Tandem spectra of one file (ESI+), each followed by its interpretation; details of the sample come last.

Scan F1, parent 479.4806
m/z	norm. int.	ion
95.0854	12	C7H11+
97.1011	10	C7H13+
109.1012	10	C8H13+
111.1169	6	C8H15+
123.1169	7	C9H15+
125.0963	3	C8H13O+
135.1170	3	C10H15+
137.1327	4	C10H17+
139.1120	4	C9H15O+
149.1328	3	C11H17+
153.1277	3	C10H17O+
425.4359	53	C28H57O2+ (loss of C4H6)
426.4396	3
479.4830	100	precursor
Annotation: Tentative composition C32H63O2+. Estimated probability 0.58. Elutes at 63.8 min.

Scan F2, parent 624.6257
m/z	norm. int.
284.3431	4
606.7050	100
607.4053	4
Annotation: The ion is C40H82NO3+. This scan alone may not settle the call. Some main peaks are unassigned, so the spectrum may be mixed. Elutes at 64.4 min.

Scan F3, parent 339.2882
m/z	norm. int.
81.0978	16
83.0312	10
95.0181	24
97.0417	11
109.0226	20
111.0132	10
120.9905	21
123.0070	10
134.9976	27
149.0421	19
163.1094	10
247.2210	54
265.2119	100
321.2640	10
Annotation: Tentative composition C21H39O3+. This scan alone may not settle the call. Some main peaks are unassigned, so the spectrum may be mixed. Elutes at 63.5 min.

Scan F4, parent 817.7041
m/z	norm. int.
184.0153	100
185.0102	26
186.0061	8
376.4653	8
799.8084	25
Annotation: Tentatively the lipid SM 42:1;O2 (C47H95N2O6P, [M+H]+). What was isolated is the M+2 isotope of that ion. Estimated probability 0.60. Elutes at 63.3 min.

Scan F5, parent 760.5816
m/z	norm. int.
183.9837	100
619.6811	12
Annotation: Tentative composition C42H83NO8P+. This scan alone may not settle the call. Some main peaks are unassigned, so the spectrum may be mixed. Elutes at 64.2 min.

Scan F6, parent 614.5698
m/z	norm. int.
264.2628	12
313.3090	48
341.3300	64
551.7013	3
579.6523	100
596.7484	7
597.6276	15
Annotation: Tentative composition C37H76NO5+. Elutes at 63.3 min.

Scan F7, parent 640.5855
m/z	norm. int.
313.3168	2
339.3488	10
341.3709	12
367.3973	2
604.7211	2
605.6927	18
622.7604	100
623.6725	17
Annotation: Tentative composition C39H78NO5+. Some main peaks are unassigned, so the spectrum may be mixed. Elutes at 63.4 min.

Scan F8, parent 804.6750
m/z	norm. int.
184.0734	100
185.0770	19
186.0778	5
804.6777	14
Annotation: Tentative composition C46H93NO7P+. What was isolated is the M+2 isotope of that ion. Estimated probability 0.50. Elutes at 64.5 min.

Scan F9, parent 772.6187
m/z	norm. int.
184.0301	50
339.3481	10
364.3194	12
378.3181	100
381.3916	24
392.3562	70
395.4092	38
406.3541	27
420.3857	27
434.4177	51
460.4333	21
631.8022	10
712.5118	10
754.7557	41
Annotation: The ion is C44H87NO7P+. This scan alone may not settle the call. Elutes at 64.0 min.

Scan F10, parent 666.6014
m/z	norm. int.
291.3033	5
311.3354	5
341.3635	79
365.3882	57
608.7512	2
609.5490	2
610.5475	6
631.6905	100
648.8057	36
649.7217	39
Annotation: The ion is C41H80NO5+. This scan alone may not settle the call. Some main peaks are unassigned, so the spectrum may be mixed. Elutes at 63.9 min.

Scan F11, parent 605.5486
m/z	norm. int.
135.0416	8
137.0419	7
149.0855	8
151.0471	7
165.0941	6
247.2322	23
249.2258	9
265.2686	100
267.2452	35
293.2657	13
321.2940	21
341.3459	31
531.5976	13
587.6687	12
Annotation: Tentative composition C39H73O4+. This scan alone may not settle the call. Elutes at 63.4 min.

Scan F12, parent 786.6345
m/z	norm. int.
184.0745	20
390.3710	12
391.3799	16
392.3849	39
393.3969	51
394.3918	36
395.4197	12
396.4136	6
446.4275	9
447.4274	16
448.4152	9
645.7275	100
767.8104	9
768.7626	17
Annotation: Tentative composition C45H89NO7P+. Some main peaks are unassigned, so the spectrum may be mixed. Elutes at 63.2 min.

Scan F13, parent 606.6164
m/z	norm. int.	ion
97.1010	2
266.2844	100	C18H36N+
267.2878	36
284.2949	18	C18H38NO+
285.2982	6
340.3578	31	C22H46NO+
341.3609	14
588.6081	31	C40H78NO+ (loss of H2O)
589.6118	44
Annotation: C40H80NO2+; most likely C40H79NO2 as [M+H]+. No structure assigned. Estimated probability 0.89. Elutes at 64.1 min.
Candidates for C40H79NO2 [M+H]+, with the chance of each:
N-[(E,2S,3R)-3-hydroxyoctadec-4-en-2-yl]docosanamide, CCCCCCCCCCCCCC=CC(O)C(C)NC(=O)CCCCCCCCCCCCCCCCCCCCC (30%)
other (70%)

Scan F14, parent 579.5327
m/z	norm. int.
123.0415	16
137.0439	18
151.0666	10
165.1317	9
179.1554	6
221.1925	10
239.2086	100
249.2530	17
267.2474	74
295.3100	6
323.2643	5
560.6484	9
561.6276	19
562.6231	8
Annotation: The ion is C37H71O4+. This scan alone may not settle the call. Elutes at 63.3 min.

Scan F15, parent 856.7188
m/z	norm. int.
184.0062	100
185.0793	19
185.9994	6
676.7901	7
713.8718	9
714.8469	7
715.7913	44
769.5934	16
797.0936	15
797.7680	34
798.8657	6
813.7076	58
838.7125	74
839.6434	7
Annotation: Tentative composition C50H98NO9+. This scan alone may not settle the call. Elutes at 64.4 min.

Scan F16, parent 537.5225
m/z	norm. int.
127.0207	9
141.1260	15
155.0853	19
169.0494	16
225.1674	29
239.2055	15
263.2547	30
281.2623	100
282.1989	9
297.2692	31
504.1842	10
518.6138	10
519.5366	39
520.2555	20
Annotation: Tentative composition C35H69O3+. This ion alone may not settle the call. Some main peaks are unassigned, so the spectrum may be mixed. Elutes at 63.3 min.

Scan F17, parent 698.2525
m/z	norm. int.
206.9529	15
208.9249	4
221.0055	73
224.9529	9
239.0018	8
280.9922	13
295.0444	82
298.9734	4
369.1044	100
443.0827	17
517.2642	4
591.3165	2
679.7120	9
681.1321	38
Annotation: Likely siloxane background ion. This scan alone may not settle the call. Estimated probability 0.93. Elutes at 63.9 min.

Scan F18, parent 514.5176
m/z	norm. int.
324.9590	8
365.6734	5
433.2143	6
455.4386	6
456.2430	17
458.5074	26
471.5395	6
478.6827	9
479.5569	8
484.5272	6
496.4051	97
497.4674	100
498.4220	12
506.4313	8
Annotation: Tentative composition C32H68NO3+. This scan alone may not settle the call. Elutes at 63.9 min.

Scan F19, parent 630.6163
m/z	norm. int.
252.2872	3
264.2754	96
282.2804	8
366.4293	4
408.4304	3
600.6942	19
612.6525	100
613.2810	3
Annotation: Tentative composition C42H80NO2+. This scan alone may not settle the call. Some main peaks are unassigned, so the spectrum may be mixed. Elutes at 63.8 min.

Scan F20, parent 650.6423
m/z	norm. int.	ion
95.0854	3
97.1010	2
264.2690	5	C18H34N+
265.2723	6
266.2852	12	C18H36N+
268.3002	43	C18H38N+
284.2950	28	C18H38NO+
302.3056	6	C18H40NO2+
366.3731	3
614.6237	7	C42H80NO+ (loss of 2 H2O)
632.6341	100	C42H82NO2+ (loss of H2O)
650.6392	3	precursor
Annotation: Tentatively the lipid Cer 42:1;O2 (C42H83NO3, [M+H]+). Estimated probability 0.66. Elutes at 64.5 min.

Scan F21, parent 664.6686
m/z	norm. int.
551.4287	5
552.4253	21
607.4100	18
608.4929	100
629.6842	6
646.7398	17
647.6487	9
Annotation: Likely inorganic or metal-containing ion. This scan alone may not settle the call. Estimated probability 0.78. Elutes at 64.1 min.

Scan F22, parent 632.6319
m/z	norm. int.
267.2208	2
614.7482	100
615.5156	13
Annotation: The ion is C42H82NO2+. This scan alone may not settle the call. Some main peaks are unassigned, so the spectrum may be mixed. Elutes at 64.0 min.

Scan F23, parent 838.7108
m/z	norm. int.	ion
146.9820	20
264.2690	9	C18H34N+
265.2721	5
280.3002	20	C19H38N+
281.3036	12
292.3001	100	C20H38N+
293.3036	66
310.3106	9	C20H40NO+
311.3141	6
634.6500	5	C42H84NO2+
656.6323	81
659.6535	22
661.6699	10
780.6243	53
Annotation: Tentatively the lipid HexCer 44:2;O2 (C50H95NO8, [M+H]+). Estimated probability 0.57. Elutes at 64.6 min.

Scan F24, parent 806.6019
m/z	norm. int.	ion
95.0854	24	C7H11+
97.0646	10	C6H9O+
97.1010	10	C7H13+
109.1011	17	C8H13+
120.9662	100
121.1012	15	C9H13+
135.1170	11	C10H15+
145.9980	13	C2H6NNaO3P+
164.0085	77	C2H8NNaO4P+
176.9925	13	C3H7NaO5P+
184.0735	88
185.0771	22
186.0779	14
307.2997	15	C21H39O+
Annotation: Tentative composition C45H86NNaO7P+. Likely class: Glycerophospholipids. Estimated probability 0.65. Elutes at 63.1 min.

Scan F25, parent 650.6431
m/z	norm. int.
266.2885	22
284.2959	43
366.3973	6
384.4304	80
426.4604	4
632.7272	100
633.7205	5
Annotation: Tentative composition C42H84NO3+. Elutes at 63.6 min.

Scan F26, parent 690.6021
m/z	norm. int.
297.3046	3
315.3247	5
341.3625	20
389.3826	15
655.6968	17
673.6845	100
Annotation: The ion is C43H80NO5+. This scan alone may not settle the call. Some main peaks are unassigned, so the spectrum may be mixed. Elutes at 63.3 min.

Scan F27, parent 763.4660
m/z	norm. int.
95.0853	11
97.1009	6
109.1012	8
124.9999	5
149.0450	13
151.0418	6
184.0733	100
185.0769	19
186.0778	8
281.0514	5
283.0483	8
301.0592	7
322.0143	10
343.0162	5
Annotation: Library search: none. No formula scored well. Small ions: 109.1012 C8H13+, 97.1009 C7H13+, 95.0853 C7H11+. Elutes at 63.4 min.

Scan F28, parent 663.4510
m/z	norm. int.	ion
439.2037	13	C26H32O4P+
495.2662	100	C30H40O4P+
551.3288	70	C34H48O4P+
607.3915	19	C38H56O4P+ (loss of C4H8)
Annotation: Likely Tris(2,4-di-tert-butylphenyl)phosphate, CC(C)(C)c1ccc(OP(=O)(Oc2ccc(C(C)(C)C)cc2C(C)(C)C)Oc2ccc(C(C)(C)C)cc2C(C)(C)C)c(C(C)(C)C)c1 or a close isomer (C42H63O4P, [M+H]+). Likely class: Organic phosphoric acids and derivatives. Estimated probability 0.75. Elutes at 64.4 min.
Candidates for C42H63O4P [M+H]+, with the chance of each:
Tris(2,4-di-tert-butylphenyl)phosphate, CC(C)(C)c1ccc(OP(=O)(Oc2ccc(C(C)(C)C)cc2C(C)(C)C)Oc2ccc(C(C)(C)C)cc2C(C)(C)C)c(C(C)(C)C)c1 (40%)
tris(3,5-ditert-butylphenyl) phosphate, CC(C)(C)c1cc(OP(=O)(Oc2cc(C(C)(C)C)cc(C(C)(C)C)c2)Oc2cc(C(C)(C)C)cc(C(C)(C)C)c2)cc(C(C)(C)C)c1 (4%)
other (56%)

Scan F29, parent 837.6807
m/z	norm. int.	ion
146.9820	11	C2H5NaO4P+
614.6240	3
632.6350	2
654.6159	100
655.6223	7
778.6089	43	C44H86NNaO6P+ (loss of C3H9N)
779.6162	3
837.6827	4	precursor
Annotation: Likely the lipid SM 42:1;O2 (C47H95N2O6P, [M+Na]+). Estimated probability 0.83. Elutes at 63.6 min.

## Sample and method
Sample origin: Homo sapiens
Mass spectrometer: LTQ Orbitrap Velos
Material: Calu-3 2B4 cells
Time: 12 hours
Method: lipidomics, positive mode
Treatment: MERS-CoV delta4b mutant infection
Dataset: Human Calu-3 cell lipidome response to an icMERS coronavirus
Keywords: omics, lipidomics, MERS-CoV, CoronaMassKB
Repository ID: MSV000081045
